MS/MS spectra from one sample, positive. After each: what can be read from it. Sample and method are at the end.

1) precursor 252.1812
45.0365  341
46.0691  45
55.0563  41
57.0719  85
73.0298  999 [C3H5O2+]
89.0608  369 [C4H9O2+]
101.0976  114 [C6H13O+]
133.0847  92 [C6H13O3+]
145.1202  51
151.0969  119 [C6H15O4+]
207.1588  148 [C10H23O4+ (CH3NO lost)]
235.1543  53 [C11H23O5+ (NH3 lost)]
Assignment: Tentatively 2-[2-(2-butoxyethoxy)ethoxy]ethyl formate, CCCCOCCOCCOCCOC=O or a related isomer (C11H22O5, [M+NH4]+). Likely class: Carboxylic acids and derivatives. tR 249 s.
Chance of each structure for C11H22O5 [M+NH4]+: 2-[2-(2-butoxyethoxy)ethoxy]ethyl formate, CCCCOCCOCCOCCOC=O (42%); none of these (58%)

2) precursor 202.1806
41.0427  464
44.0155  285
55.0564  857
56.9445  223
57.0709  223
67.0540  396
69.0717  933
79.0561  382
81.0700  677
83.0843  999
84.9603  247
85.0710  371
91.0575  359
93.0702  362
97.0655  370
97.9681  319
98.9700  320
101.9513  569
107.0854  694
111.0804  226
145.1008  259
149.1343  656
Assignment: The ion is C11H24NO2+. This scan alone may not settle the call. Much of the strong signal is not assigned to this ion. tR 240 s.

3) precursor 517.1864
117.0327  116 [C8H5O+]
145.0282  411 [C9H5O2+]
177.0541  999 [C10H9O3+]
239.0885  150
261.0669  139
291.1031  238 [C19H15O3+]
291.1196  73 [C23H15+]
301.1483  354
323.1161  155 [C16H19O7+]
323.1355  174
383.0440  126
Assignment: Tentative composition C30H29O8+. This scan alone may not settle the call. tR 262 s.

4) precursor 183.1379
55.0568  300
55.9348  91
56.9424  199
67.0553  910 [C5H7+]
69.0708  236 [C5H9+]
71.0496  137 [C4H7O+]
77.0404  196
79.0541  522 [C6H7+]
80.9749  146
81.0709  999 [C6H9+]
85.0648  205 [C5H9O+ (C6H10O lost)]
91.0571  522
93.0697  195 [C7H9+ (C4H10O2 lost)]
95.0872  770 [C7H11+ (C4H8O2 lost)]
96.9379  359
97.9694  541
98.9897  484
105.0325  125
105.0759  208
107.0849  168 [C8H11+ (C3H8O2 lost)]
119.0885  133
147.1155  197
Assignment: C11H19O2+; most likely C11H18O2 as [M+H]+. No structure assigned. tR 243 s.

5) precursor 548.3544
100.1111  24 [C6H14N+]
110.0702  106 [C5H8N3+]
164.1171  54 [C9H14N3+]
171.1490  21 [C9H19N2O+]
178.1327  102 [C10H16N3+]
185.1698  29
223.1554  115
237.1267  24 [C17H17O+]
251.1385  34 [C13H19N2O3+]
263.1914  34
336.2021  19
350.2188  40
364.1910  45 [C18H26N3O5+]
378.2259  21
407.2646  21 [C21H35N4O4+]
407.2858  32
435.2732  39
449.2908  135
503.3384  71 [C26H43N6O4+ (CH3NO lost)]
520.3597  42 [C26H46N7O4+ (CO lost)]
520.3797  36
548.3535  999 [precursor]
Assignment: Tentative composition C27H46N7O5+. This scan alone may not settle the call. tR 254 s.

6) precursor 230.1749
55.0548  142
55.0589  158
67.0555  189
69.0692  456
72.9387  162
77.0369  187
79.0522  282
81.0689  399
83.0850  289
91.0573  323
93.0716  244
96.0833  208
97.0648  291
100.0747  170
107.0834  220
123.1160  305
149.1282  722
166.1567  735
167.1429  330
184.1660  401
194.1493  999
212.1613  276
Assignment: The ion is C12H24NO3+. This ion alone may not settle the call. tR 264 s.

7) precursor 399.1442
137.0596  407 [C8H9O2+]
161.0585  227 [C10H9O2+]
191.0844  142 [C15H11+]
215.0754  118
218.0699  225
219.0810  199 [C16H11O+]
229.0661  237
246.0678  239
247.0761  323 [C17H11O2+]
251.1102  185
257.0668  172 [C11H13O7+]
261.0884  448
263.0678  160
275.0708  400
278.0912  164
279.0979  180
289.0865  835 [C19H13O3+]
290.0864  137
293.1222  161
306.0866  321
307.0953  743 [C19H15O4+ (C3H8O3 lost)]
321.1147  999 [C20H17O4+ (C2H6O3 lost)]
Assignment: Tentatively COc1cc(C2Oc3c(OC)cc(C=CC=O)cc3C2COC(C)=O)ccc1O or a related isomer (C22H22O7, [M+H]+). tR 262 s.
Chance of each structure for C22H22O7 [M+H]+: COc1cc(C2Oc3c(OC)cc(C=CC=O)cc3C2COC(C)=O)ccc1O (38%); none of these (62%)

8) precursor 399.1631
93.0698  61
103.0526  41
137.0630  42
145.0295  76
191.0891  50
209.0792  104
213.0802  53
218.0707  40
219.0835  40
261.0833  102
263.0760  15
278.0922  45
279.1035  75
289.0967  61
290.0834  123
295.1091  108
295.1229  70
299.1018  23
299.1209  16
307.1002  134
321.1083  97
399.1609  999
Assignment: Tentative composition C17H28NaO9+. This scan alone may not settle the call. tR 257 s.

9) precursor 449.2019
69.0354  999
81.0693  40 [C6H9+]
87.0450  384 [C4H7O2+]
97.0271  52 [C5H5O2+]
105.0557  122 [C4H9O3+]
155.0700  647 [C8H11O3+]
173.0814  363 [C8H13O4+]
191.0913  124 [C8H15O5+]
225.0600  45 [C7H13O8+]
241.1078  157 [C12H17O5+]
259.1166  229 [C12H19O6+]
277.1318  230
345.1560  42 [C16H25O8+]
Assignment: The ion is C20H33O11+. Likely class: Carboxylic acids and derivatives. tR 253 s.

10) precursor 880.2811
145.0301  46 [C9H5O2+]
169.0482  45 [C8H9O4+]
177.0544  386 [C10H9O3+]
289.0956  71
345.0891  149 [C25H13O2+]
557.1640  999 [C28H29O12+]
845.2693  81
880.2786  42 [precursor]
Assignment: Tentatively COc1cc(C=CC(=O)OCC2OC(COC(C)=O)(OC3OC(COC(C)=O)C(OC(C)=O)C(O)C3OC(C)=O)C(OC(=O)C=Cc3ccc(O)c(OC)c3)C2O)ccc1O or a related isomer (C40H46O21, [M+NH4]+). tR 261 s.
Chance of each structure for C40H46O21 [M+NH4]+: COc1cc(C=CC(=O)OCC2OC(COC(C)=O)(OC3OC(COC(C)=O)C(OC(C)=O)C(O)C3OC(C)=O)C(OC(=O)C=Cc3ccc(O)c(OC)c3)C2O)ccc1O (54%); COc1cc(C=CC(=O)OCC2OC(COC(C)=O)(OC3OC(COC(C)=O)C(O)C(OC(C)=O)C3OC(C)=O)C(OC(=O)C=Cc3ccc(O)c(OC)c3)C2O)ccc1O (17%); COc1cc(C=CC(=O)OCC2OC(COC(C)=O)(OC3OC(COC(C)=O)C(OC(C)=O)C(OC(C)=O)C3O)C(OC(=O)C=Cc3ccc(O)c(OC)c3)C2O)ccc1O (16%); none of these (13%)

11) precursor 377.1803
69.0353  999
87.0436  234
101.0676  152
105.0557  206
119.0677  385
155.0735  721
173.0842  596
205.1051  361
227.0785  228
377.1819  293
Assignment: The ion is C17H29O9+. This ion alone may not settle the call. Much of the strong signal is not assigned to this ion. tR 257 s.

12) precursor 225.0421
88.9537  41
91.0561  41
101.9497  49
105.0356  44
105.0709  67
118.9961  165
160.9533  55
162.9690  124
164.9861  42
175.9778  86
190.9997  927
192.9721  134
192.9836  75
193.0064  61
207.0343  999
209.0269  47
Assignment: Likely siloxane background ion. tR 245 s.

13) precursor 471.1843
195.0627  96 [C8H12NaO4+]
213.0734  109 [C8H14NaO5+]
281.1014  262
299.1095  170 [C12H20NaO7+]
367.1328  112
367.1548  22 [C13H28NaO10+]
385.1477  156
471.1837  999 [precursor]
Assignment: [M+Na]+ of C20H32O11, probably CC(O)CC(=O)OC(C)CC(=O)OC(C)CC(=O)OC(C)CC(=O)OC(C)CC(=O)O. Likely class: Carboxylic acids and derivatives. tR 255 s.
Chance of each structure for C20H32O11 [M+Na]+: CC(O)CC(=O)OC(C)CC(=O)OC(C)CC(=O)OC(C)CC(=O)OC(C)CC(=O)O (78%); none of these (22%)

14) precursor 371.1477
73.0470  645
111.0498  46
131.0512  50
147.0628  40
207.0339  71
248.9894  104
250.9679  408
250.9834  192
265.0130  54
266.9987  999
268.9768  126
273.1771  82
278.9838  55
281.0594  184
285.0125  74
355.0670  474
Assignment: Likely siloxane background ion. tR 240 s.

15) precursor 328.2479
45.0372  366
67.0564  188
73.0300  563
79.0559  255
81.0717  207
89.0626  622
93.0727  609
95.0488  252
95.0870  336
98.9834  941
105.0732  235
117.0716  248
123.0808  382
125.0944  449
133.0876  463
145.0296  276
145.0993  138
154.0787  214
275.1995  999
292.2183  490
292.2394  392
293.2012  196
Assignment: Tentative composition C18H34NO4+. tR 252 s.

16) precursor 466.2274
69.0354  961
81.0712  66 [C6H9+]
85.0295  44 [C4H5O2+]
87.0456  353 [C4H7O2+]
97.0283  84 [C5H5O2+]
105.0556  62 [C4H9O3+]
115.0390  92 [C5H7O3+]
127.0390  51 [C6H7O3+]
133.0501  92 [C5H9O4+]
137.1317  118 [C10H17+]
155.0698  999 [C8H11O3+]
173.0815  435 [C8H13O4+]
191.0928  229 [C8H15O5+]
241.1083  322 [C12H17O5+]
259.1171  537 [C12H19O6+]
277.1290  363 [C12H21O7+]
327.1473  55
345.1555  332 [C16H25O8+]
363.1632  296 [C16H27O9+]
431.2085  89
449.2017  352 [C20H33O11+ (NH3 lost)]
466.2255  44 [precursor]
Assignment: Tentatively CC(O)CC(=O)OC(C)CC(=O)OC(C)CC(=O)OC(C)CC(=O)OC(C)CC(=O)O (C20H32O11, [M+NH4]+). Likely class: Carboxylic acids and derivatives. tR 252 s.
Chance of each structure for C20H32O11 [M+NH4]+: CC(O)CC(=O)OC(C)CC(=O)OC(C)CC(=O)OC(C)CC(=O)OC(C)CC(=O)O (64%); none of these (36%)

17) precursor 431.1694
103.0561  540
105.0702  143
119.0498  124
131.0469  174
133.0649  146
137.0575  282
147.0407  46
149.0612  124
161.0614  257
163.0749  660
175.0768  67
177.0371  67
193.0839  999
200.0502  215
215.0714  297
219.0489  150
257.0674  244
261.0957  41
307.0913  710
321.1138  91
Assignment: Tentative composition C23H27O8+. tR 262 s.

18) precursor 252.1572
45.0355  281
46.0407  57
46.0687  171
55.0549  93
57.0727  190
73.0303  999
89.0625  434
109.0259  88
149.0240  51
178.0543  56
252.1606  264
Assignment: The ion is C12H23NNaO3+. This ion alone may not settle the call. Much of the strong signal is not assigned to this ion. tR 264 s.

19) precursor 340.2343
45.0364  181
45.0400  56
57.0708  126 [C4H9+]
73.0301  708 [C3H5O2+]
89.0607  156 [C4H9O2+]
89.0675  235
101.0988  125
117.0871  45
125.0603  46 [C7H9O2+]
133.0816  144
133.0905  120
145.1248  100
189.1466  172
239.1487  450 [C10H23O6+]
295.2135  999 [C14H31O6+ (CH3NO lost)]
Assignment: C15H34NO7+; most likely C15H30O7 as [M+NH4]+. No structure assigned. tR 257 s.
Chance of each structure for C15H30O7 [M+NH4]+: CCCCOCCOCCOCCOCCOCCOC=O (in silico) (23%); none of these (77%)

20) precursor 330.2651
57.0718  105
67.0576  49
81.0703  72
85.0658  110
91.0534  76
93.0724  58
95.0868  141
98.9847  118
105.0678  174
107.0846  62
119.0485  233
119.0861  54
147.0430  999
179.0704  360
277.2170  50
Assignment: Tentative composition C18H36NO4+. This scan alone may not settle the call. tR 256 s.

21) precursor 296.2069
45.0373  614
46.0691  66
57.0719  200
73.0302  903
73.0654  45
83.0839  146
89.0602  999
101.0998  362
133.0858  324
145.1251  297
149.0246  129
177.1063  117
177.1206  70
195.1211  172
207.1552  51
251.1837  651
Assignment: Mass differences fit CH3NO to 251.1837. Fragments with one fitting formula: 89.0602 C4H9O2+. Commonly read as 89.0602 (polyethylene glycol unit), though other structures fit. No confident formula. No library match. tR 251 s.

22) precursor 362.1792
80.0503  51
81.0718  51
83.0512  81
111.0425  107
119.0823  71
155.0703  410 [C8H11O3+]
173.0782  144
173.0893  107
199.0973  46 [C10H15O4+]
216.1361  48
217.1060  179 [C10H17O5+]
291.2003  83
302.1513  127
330.0770  59
345.1552  999 [C16H25O8+ (NH3 lost)]
362.1795  69 [precursor]
Assignment: Tentatively 1,4,11,14-tetraoxacycloicosane-5,10,15,20-tetrone, O=C1CCCCC(=O)OCCOC(=O)CCCCC(=O)OCCO1 (C16H24O8, [M+NH4]+). tR 249 s.
Chance of each structure for C16H24O8 [M+NH4]+: 1,4,11,14-tetraoxacycloicosane-5,10,15,20-tetrone, O=C1CCCCC(=O)OCCOC(=O)CCCCC(=O)OCCO1 (51%); 1,6,11,16-tetraoxacycloicosane-2,5,12,15-tetrone, O=C1CCC(=O)OCCCCOC(=O)CCC(=O)OCCCCO1 (3%); none of these (46%)

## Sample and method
Source given for the study: unidentified soil organisms
Instrument: TripleTOF 5600
Study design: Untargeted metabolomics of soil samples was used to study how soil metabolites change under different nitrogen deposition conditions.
Method: positive mode, TripleTOF 5600
Material: soil
Dataset: Nitrogen deposition soil samples
